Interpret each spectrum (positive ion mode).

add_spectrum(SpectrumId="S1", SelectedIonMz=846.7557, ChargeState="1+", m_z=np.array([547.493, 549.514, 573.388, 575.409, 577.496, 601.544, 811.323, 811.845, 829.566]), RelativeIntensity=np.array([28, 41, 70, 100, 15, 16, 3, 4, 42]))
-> Tentative composition C53H100NO6+. Much of the strong signal is not assigned to this ion. Retention time: 0.8 min.

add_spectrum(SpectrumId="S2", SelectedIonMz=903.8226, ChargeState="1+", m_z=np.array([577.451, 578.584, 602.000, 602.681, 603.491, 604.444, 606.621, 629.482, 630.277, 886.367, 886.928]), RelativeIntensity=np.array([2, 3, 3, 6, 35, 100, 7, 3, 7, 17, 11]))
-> Tentative composition C57H108NO6+. What was isolated is the M+1 isotope of that ion. Retention time: 2.0 min.

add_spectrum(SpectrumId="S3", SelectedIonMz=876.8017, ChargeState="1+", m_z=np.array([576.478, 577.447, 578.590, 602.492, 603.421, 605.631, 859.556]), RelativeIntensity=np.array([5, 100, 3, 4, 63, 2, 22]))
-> Tentative composition C55H106NO6+. A better scan would help confirm this. Much of the strong signal is not assigned to this ion. Retention time: 2.4 min.

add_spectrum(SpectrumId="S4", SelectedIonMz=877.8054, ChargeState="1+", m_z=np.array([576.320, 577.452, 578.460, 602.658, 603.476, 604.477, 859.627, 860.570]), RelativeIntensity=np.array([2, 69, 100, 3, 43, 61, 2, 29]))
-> Tentative composition C55H106NO6+. What was isolated is the M+1 isotope of that ion. Retention time: 2.5 min.

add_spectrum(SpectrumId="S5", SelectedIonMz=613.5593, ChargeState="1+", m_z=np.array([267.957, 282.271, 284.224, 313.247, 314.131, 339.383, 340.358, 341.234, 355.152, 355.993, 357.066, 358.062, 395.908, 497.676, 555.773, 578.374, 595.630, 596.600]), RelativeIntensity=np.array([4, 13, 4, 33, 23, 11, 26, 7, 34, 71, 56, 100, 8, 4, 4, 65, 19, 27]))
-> Tentative composition C37H74NO5+. What was isolated is the M+1 isotope of that ion. Retention time: 1.9 min.

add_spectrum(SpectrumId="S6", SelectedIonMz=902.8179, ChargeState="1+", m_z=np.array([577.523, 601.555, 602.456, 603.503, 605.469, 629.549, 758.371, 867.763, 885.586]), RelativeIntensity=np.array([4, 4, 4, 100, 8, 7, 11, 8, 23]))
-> Tentative composition C57H108NO6+. Retention time: 0.5 min.

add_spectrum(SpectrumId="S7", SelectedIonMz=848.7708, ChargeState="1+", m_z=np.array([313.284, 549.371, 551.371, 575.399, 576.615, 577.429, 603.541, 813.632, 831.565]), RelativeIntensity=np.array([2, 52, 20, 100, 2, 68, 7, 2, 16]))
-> Tentative composition C53H102NO6+. A better scan would help confirm this. Much of the strong signal is not assigned to this ion. Retention time: 2.6 min.

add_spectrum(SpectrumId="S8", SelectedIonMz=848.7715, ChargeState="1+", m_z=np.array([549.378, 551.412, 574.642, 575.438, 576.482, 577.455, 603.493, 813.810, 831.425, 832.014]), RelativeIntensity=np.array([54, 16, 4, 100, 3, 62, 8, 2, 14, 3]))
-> Tentative composition C53H102NO6+. A better scan would help confirm this. Much of the strong signal is not assigned to this ion. Retention time: 1.4 min.

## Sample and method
Organism or sample type: Mus musculus
Instrument: LTQ-FT Thermo Scientific
This injection: genotype: wild type; material: hepatocyte lipid droplets; treatment: fed high-fat diet; method: phospholipid positive mode LC-MS, FT-ICR
Dataset: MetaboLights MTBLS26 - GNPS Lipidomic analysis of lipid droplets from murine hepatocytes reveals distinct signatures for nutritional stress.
